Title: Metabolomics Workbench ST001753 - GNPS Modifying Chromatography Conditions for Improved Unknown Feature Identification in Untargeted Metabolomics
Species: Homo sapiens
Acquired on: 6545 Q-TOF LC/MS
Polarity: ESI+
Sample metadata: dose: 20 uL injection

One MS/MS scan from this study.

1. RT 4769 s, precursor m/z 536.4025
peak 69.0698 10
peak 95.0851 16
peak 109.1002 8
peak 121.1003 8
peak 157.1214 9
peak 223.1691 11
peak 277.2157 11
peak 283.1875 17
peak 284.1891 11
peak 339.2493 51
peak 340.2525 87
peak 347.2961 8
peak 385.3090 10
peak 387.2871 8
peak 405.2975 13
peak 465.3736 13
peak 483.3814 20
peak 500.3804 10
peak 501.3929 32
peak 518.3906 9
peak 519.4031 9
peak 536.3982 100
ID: Precursor loses H2O to 518.3906, 2 H2O to 500.3804. Small ions: 95.0851 C7H11+, 69.0698 C5H9+. Formula: undetermined. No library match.
